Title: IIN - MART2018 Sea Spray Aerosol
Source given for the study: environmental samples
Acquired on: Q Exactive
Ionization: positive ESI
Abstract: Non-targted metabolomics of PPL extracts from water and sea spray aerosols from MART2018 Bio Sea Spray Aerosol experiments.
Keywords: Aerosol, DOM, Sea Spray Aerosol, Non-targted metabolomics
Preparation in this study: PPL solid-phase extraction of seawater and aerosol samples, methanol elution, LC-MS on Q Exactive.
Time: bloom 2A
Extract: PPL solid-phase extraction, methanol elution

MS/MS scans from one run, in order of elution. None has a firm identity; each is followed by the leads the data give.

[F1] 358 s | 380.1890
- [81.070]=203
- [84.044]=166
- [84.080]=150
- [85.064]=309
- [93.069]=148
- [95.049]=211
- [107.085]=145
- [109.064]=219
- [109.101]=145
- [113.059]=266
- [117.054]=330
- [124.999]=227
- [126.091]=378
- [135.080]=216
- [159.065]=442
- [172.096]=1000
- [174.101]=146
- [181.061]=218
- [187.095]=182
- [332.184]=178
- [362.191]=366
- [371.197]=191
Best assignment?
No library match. Candidate ion formulas, none certain: C16H30NO9+ (73% of fragment height). If C16H30NO9+: fragment formulas: 187.095 C9H15O4+, 172.096 C8H14NO3+, 159.065 C7H11O4+, 135.080 C9H11O+, 117.054 C5H9O3+, 113.059 C6H9O2+, 109.101 C8H13+, 109.064 C7H9O+, 107.085 C8H11+, 95.049 C6H7O+, 93.069 C7H9+, 85.064 C5H9O+, 81.070 C6H9+.

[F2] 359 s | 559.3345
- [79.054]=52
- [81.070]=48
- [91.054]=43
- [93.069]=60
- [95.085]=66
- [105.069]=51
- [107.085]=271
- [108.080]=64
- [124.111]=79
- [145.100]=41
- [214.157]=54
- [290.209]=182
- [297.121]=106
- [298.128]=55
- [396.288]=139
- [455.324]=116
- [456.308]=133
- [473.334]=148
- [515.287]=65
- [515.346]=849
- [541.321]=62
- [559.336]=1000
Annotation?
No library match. No confident formula. Neutral losses: C3H2O3 to 473.334. Fragments with one fitting formula: 124.111 C8H14N+, 108.080 C7H10N+, 107.085 C8H11+, 105.069 C8H9+, 95.085 C7H11+, 93.069 C7H9+, 91.054 C7H7+, 81.070 C6H9+, 79.054 C6H7+.

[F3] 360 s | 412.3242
- [81.070]=24
- [83.049]=28
- [85.064]=25
- [93.069]=24
- [95.049]=23
- [95.085]=23
- [97.064]=21
- [99.080]=34
- [101.095]=32
- [115.075]=86 <C6H11O2+>
- [117.090]=1000 <C6H13O2+>
- [175.132]=398 <C9H19O3+>
- [193.142]=41 <C9H21O4+>
- [233.173]=128
- [245.175]=28
- [251.184]=50 <C12H27O5+>
- [309.225]=25
- [367.267]=368 <C18H39O7+ loss of C2H7N>
- [394.293]=33
Identity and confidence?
Tentative composition C20H46NO7+.
Candidates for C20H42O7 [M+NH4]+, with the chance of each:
CCOCC(C)OCC(C)OCC(C)OCC(C)OCC(C)OCC(C)O: 0.32
CCOC(C)COC(C)COC(C)COC(C)COC(C)COC(C)CO: 0.15
not listed: 0.53

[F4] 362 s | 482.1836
- [81.033]=80 <C5H5O+>
- [97.028]=64 <C5H5O2+>
- [109.028]=1000 <C6H5O2+>
- [127.038]=295 <C6H7O3+>
- [139.038]=56 <C7H7O3+>
- [169.048]=241 <C8H9O4+>
- [229.069]=56 <C10H13O6+>
Identity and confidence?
Tentatively CC(=O)OCC(CO)OC1OC(COC(C)=O)C(OC(C)=O)C(OC(C)=O)C1OC(C)=O or a related isomer (C19H28O13, [M+NH4]+).

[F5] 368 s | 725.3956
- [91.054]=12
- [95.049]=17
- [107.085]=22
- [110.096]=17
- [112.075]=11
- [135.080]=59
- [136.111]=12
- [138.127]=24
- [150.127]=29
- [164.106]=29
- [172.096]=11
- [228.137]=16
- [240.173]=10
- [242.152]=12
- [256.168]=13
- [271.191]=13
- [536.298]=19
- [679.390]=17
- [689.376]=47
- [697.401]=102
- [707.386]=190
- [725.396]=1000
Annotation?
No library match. Candidate ion formulas, none certain: C40H57N2O10+ (100% of fragment height). Top candidate: [M+H]+ of C40H56N2O10. If C40H57N2O10+: main product ions: 707.386 C40H55N2O9+, 697.401 C39H57N2O9+, 689.376 C40H53N2O8+, 679.390 C39H55N2O8+, 536.298 C32H42NO6+, 256.168 C17H22NO+, 242.152 C16H20NO+, 240.173 C17H22N+, 228.137 C15H18NO+, 172.096 C8H14NO3+, 164.106 C10H14NO+, 150.127 C10H16N+, 138.127 C9H16N+, 136.111 C9H14N+, 135.080 C9H11O+, 112.075 C6H10NO+, 110.096 C7H12N+, 107.085 C8H11+, 95.049 C6H7O+, 91.054 C7H7+. Neutral losses: H2O to 707.386, CO to 697.401, 2 H2O to 689.376.

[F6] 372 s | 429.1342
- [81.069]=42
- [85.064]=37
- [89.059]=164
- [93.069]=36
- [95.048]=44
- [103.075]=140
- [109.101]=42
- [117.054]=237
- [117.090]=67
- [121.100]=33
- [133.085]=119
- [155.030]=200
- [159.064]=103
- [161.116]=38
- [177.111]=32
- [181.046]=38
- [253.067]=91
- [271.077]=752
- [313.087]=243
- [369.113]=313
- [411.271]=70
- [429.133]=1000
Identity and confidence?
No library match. Candidate ion formulas, none certain: C17H26NaO11+ (96% of fragment height); C23H25O6S+ (86% of fragment height). Top candidate: [M+Na]+ of C17H26O11. If C17H26NaO11+: fragments: 369.113 C15H22NaO9+, 313.087 C12H18NaO8+, 271.077 C10H16NaO7+, 253.067 C10H14NaO6+, 181.046 C7H10NaO4+, 177.111 C8H17O4+, 161.116 C8H17O3+, 159.064 C7H11O4+, 155.030 C5H8NaO4+, 133.085 C6H13O3+, 121.100 C9H13+, 117.090 C6H13O2+, 117.054 C5H9O3+, 109.101 C8H13+, 103.075 C5H11O2+, 95.048 C6H7O+, 93.069 C7H9+, 89.059 C4H9O2+, 85.064 C5H9O+, 81.069 C6H9+. Neutral losses: C2H4O2 to 369.113.

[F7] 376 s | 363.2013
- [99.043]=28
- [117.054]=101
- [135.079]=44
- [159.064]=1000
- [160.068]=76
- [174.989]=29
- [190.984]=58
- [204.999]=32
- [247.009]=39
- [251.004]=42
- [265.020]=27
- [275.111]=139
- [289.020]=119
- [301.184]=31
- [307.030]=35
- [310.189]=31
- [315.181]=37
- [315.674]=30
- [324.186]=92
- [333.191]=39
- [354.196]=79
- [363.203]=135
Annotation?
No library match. No confident formula. Fragments with one fitting formula: 159.064 C7H11O4+, 117.054 C5H9O3+.

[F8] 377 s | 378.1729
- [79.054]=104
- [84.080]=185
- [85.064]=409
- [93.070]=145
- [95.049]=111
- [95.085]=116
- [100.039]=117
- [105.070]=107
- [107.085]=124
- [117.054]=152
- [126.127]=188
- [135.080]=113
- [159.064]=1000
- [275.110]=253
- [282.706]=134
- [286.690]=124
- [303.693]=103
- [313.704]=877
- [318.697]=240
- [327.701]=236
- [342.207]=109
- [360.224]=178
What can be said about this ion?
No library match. No confident formula. Fragments with one fitting formula: 159.064 C7H11O4+, 135.080 C9H11O+, 126.127 C8H16N+, 117.054 C5H9O3+, 107.085 C8H11+, 105.070 C8H9+, 100.039 C4H6NO2+, 95.085 C7H11+, 95.049 C6H7O+, 93.070 C7H9+, 85.064 C5H9O+, 84.080 C5H10N+, 79.054 C6H7+.

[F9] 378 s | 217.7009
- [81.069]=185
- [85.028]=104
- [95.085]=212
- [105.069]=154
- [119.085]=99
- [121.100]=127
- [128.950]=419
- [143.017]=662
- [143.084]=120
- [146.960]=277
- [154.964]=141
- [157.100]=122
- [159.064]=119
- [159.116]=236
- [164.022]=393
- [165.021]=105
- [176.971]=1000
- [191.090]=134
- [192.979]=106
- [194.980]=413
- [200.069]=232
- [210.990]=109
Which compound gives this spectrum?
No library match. No confident formula.

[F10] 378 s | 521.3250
- [98.974]=11
- [99.043]=19 <C5H7O2+>
- [116.985]=12
- [117.054]=45 <C5H9O3+>
- [159.064]=461 <C7H11O4+>
- [160.068]=25
- [173.011]=14
- [191.022]=17
- [215.090]=13
- [229.037]=11
- [233.032]=16
- [247.047]=18
- [275.111]=137 <C12H19O7+>
- [276.115]=12
- [289.057]=74
- [307.068]=16
- [331.068]=40
- [373.078]=91
- [391.089]=11
- [433.099]=120
- [434.103]=15
- [521.326]=1000 <precursor>
What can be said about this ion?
Ion C24H50NaO10+, likely [M+Na]+ of C24H50O10; structure open. Another ion of the same compound would help confirm this.

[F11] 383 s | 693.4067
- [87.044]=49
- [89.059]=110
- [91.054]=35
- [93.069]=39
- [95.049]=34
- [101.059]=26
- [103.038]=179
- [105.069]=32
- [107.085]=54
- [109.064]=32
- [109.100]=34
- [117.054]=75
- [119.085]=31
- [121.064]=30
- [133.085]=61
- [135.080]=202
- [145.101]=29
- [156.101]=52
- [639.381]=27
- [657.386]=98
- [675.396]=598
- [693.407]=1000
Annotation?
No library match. Candidate ion formulas, none certain: C40H57N2O8+ (97% of fragment height). Top candidate: [M+H]+ of C40H56N2O8. If C40H57N2O8+: main product ions: 675.396 C40H55N2O7+, 657.386 C40H53N2O6+, 156.101 C8H14NO2+, 145.101 C11H13+, 135.080 C9H11O+, 121.064 C8H9O+, 119.085 C9H11+, 117.054 C5H9O3+, 109.100 C8H13+, 109.064 C7H9O+, 107.085 C8H11+, 105.069 C8H9+, 103.038 C4H7O3+, 101.059 C5H9O2+, 95.049 C6H7O+, 93.069 C7H9+, 91.054 C7H7+, 87.044 C4H7O2+. Neutral losses: H2O to 675.396, 2 H2O to 657.386.

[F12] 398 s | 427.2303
- [81.069]=277 <C6H9+>
- [93.069]=336 <C7H9+>
- [95.085]=180 <C7H11+>
- [105.069]=260 <C8H9+>
- [107.085]=351 <C8H11+>
- [117.054]=1000 <C5H9O3+>
- [119.085]=255 <C9H11+>
- [133.100]=271 <C10H13+>
- [145.100]=235 <C11H13+>
- [147.116]=275 <C11H15+>
- [159.064]=180 <C7H11O4+>
- [159.116]=173 <C12H15+>
- [173.131]=395 <C13H17+>
- [175.111]=244 <C12H15O+>
- [187.147]=268 <C14H19+>
- [191.142]=577 <C13H19O+>
- [205.157]=249 <C14H21O+>
- [215.142]=379 <C15H19O+>
- [233.152]=363 <C15H21O2+>
- [349.199]=317 <C20H29O5+ loss of C2H6O3>
- [367.209]=325 <C20H31O6+ loss of C2H4O2>
- [427.231]=553 <precursor>
Best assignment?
Ion C22H35O8+, likely [M+H]+ of C22H34O8; structure open.

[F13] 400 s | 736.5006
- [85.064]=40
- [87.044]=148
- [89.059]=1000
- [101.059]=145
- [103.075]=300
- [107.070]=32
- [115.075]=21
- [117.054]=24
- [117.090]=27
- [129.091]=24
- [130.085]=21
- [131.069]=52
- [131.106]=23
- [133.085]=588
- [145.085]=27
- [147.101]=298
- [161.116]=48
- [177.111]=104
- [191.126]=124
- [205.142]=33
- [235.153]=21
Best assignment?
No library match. No confident formula. Fragments with one fitting formula: 147.101 C7H15O3+, 133.085 C6H13O3+, 131.069 C6H11O3+, 103.075 C5H11O2+, 101.059 C5H9O2+, 89.059 C4H9O2+, 87.044 C4H7O2+.

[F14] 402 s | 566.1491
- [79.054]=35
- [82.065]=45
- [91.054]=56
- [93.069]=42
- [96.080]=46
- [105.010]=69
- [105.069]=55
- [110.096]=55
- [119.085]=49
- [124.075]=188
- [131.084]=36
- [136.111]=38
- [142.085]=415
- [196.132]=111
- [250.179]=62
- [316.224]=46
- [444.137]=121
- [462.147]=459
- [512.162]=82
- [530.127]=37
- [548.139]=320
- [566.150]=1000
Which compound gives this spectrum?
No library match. No confident formula. Neutral losses: H2O to 548.139. Fragments with one fitting formula: 142.085 C7H12NO2+, 136.111 C9H14N+, 131.084 C10H11+, 124.075 C7H10NO+, 119.085 C9H11+, 110.096 C7H12N+, 105.069 C8H9+, 96.080 C6H10N+, 93.069 C7H9+, 91.054 C7H7+, 82.065 C5H8N+, 79.054 C6H7+.

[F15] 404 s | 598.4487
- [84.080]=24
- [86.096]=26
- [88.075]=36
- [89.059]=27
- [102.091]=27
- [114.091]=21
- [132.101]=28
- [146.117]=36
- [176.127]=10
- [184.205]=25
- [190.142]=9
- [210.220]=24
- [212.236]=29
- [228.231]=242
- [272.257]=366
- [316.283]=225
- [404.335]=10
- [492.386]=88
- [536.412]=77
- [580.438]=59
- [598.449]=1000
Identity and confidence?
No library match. Candidate ion formulas, none certain: C30H64NO10+ (100% of fragment height). Top candidate: [M+H]+ of C30H63NO10. If C30H64NO10+: main product ions: 580.438 C30H62NO9+, 536.412 C28H58NO8+, 492.386 C26H54NO7+, 316.283 C18H38NO3+, 272.257 C16H34NO2+, 228.231 C14H30NO+, 212.236 C14H30N+, 210.220 C14H28N+, 184.205 C12H26N+, 146.117 C7H16NO2+, 132.101 C6H14NO2+, 114.091 C6H12NO+, 102.091 C5H12NO+, 89.059 C4H9O2+, 88.075 C4H10NO+, 86.096 C5H12N+, 84.080 C5H10N+. Neutral losses: H2O to 580.438.

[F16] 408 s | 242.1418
- [91.032]=29
- [186.079]=1000 <C6H12N5S+ (piece *Nc1nc(NCC)nc(SC)n1)>
- [242.142]=606 <precursor>
What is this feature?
Likely Terbutryn, CCNc1nc(NC(C)(C)C)nc(SC)n1 (C10H19N5S, [M+H]+). Likely class: Triazines.
Candidates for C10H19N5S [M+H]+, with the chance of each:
Terbutryn, CCNc1nc(NC(C)(C)C)nc(SC)n1: 0.82
not listed: 0.18

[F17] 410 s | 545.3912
- [89.059]=34
- [93.069]=26 <C7H9+>
- [95.049]=35 <C6H7O+>
- [95.085]=24 <C7H11+>
- [107.085]=46 <C8H11+>
- [109.064]=21 <C7H9O+>
- [109.100]=24 <C8H13+>
- [135.080]=251 <C9H11O+>
- [135.116]=34 <C10H15+>
- [138.127]=119 <C9H16N+>
- [139.135]=21
- [192.174]=49 <C13H22N+>
- [278.246]=218 <C18H32NO+>
- [334.272]=120 <C21H36NO2+>
- [352.282]=119 <C21H38NO3+>
- [390.299]=36
- [405.321]=61 <C25H43NO3+•>
- [414.296]=23
- [432.310]=22
- [433.315]=48 <C26H43NO4+•>
- [527.384]=145
- [545.393]=1000 <precursor>
Which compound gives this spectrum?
Tentative composition C32H53N2O5+.

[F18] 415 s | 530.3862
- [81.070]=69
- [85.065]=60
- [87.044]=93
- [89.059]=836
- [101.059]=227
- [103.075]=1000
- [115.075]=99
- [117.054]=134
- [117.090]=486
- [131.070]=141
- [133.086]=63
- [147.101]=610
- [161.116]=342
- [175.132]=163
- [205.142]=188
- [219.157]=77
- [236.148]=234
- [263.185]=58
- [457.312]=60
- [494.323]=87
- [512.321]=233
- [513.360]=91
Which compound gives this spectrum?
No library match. No confident formula. Fragments with one fitting formula: 161.116 C8H17O3+, 147.101 C7H15O3+, 131.070 C6H11O3+, 117.090 C6H13O2+, 117.054 C5H9O3+, 115.075 C6H11O2+, 103.075 C5H11O2+, 101.059 C5H9O2+, 89.059 C4H9O2+, 87.044 C4H7O2+, 81.070 C6H9+.

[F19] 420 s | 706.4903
- [85.065]=50 <C5H9O+>
- [87.044]=172 <C4H7O2+>
- [87.080]=28
- [89.059]=1000 <C4H9O2+>
- [101.059]=228 <C5H9O2+>
- [103.038]=27
- [103.075]=594 <C5H11O2+>
- [107.069]=41 <C4H11O3+>
- [115.075]=57 <C6H11O2+>
- [117.054]=38
- [117.090]=67 <C6H13O2+>
- [129.090]=35
- [131.069]=74 <C6H11O3+>
- [133.085]=371 <C6H13O3+>
- [143.105]=26
- [145.085]=48 <C7H13O3+>
- [147.101]=474 <C7H15O3+>
- [161.116]=110 <C8H17O3+>
- [177.111]=56 <C8H17O4+>
- [191.127]=120 <C9H19O4+>
- [205.142]=100 <C10H21O4+>
- [249.167]=31
Annotation?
Tentative composition C33H72NO14+.

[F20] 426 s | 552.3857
- [81.070]=43 <C6H9+>
- [93.069]=29 <C7H9+>
- [95.085]=121 <C7H11+>
- [105.069]=31 <C8H9+>
- [107.085]=38 <C8H11+>
- [119.085]=39 <C9H11+>
- [121.100]=34 <C9H13+>
- [133.100]=44 <C10H13+>
- [147.116]=50 <C11H15+>
- [156.101]=76 <C8H14NO2+>
- [175.147]=37 <C13H19+>
- [196.132]=48 <C11H18NO2+>
- [208.169]=54 <C13H22NO+>
- [236.163]=163 <C14H22NO2+>
- [282.205]=71 <C16H28NO3+>
- [310.199]=175 <C17H28NO4+>
- [442.329]=77 <C28H44NO3+>
- [460.340]=102 <C28H46NO4+ loss of C3H8O3>
- [508.402]=35
- [516.366]=169 <C31H50NO5+ loss of 2 H2O>
- [534.377]=251
- [552.388]=1000 <precursor>
Annotation?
The ion is C31H54NO7+.

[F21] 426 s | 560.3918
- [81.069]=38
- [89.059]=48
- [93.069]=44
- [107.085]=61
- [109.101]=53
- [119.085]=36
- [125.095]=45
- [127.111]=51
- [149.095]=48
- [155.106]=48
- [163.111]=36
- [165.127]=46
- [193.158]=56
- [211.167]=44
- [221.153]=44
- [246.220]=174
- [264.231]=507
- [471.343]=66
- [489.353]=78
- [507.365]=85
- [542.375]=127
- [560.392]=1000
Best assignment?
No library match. Candidate ion formulas, none certain: C33H54NO6+ (90% of fragment height). If C33H54NO6+: fragments: 507.365 C30H51O6+, 489.353 C30H49O5+, 471.343 C30H47O4+, 264.231 C17H30NO+, 246.220 C17H28N+, 221.153 C14H21O2+, 211.167 C13H23O2+, 193.158 C13H21O+, 165.127 C11H17O+, 163.111 C11H15O+, 155.106 C9H15O2+, 149.095 C10H13O+, 127.111 C8H15O+, 125.095 C8H13O+, 119.085 C9H11+, 109.101 C8H13+, 107.085 C8H11+, 93.069 C7H9+, 81.069 C6H9+.

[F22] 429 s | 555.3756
- [81.070]=33 <C6H9+>
- [82.065]=63 <C5H8N+>
- [85.064]=44 <C5H9O+>
- [89.059]=30
- [93.070]=43 <C7H9+>
- [95.049]=119 <C6H7O+>
- [95.085]=39 <C7H11+>
- [96.080]=60 <C6H10N+>
- [97.064]=29
- [105.069]=35 <C8H9+>
- [107.085]=42 <C8H11+>
- [119.085]=47 <C9H11+>
- [121.101]=30
- [124.075]=253 <C7H10NO+>
- [133.100]=47 <C10H13+>
- [142.085]=771 <C7H12NO2+>
- [149.095]=30
- [268.189]=53 <C15H26NO3+>
- [312.215]=60 <C17H30NO4+>
- [461.335]=75 <C27H45N2O4+ loss of C6H6O>
- [537.378]=43
- [555.376]=1000 <precursor>
What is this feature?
Tentative composition C33H51N2O5+.
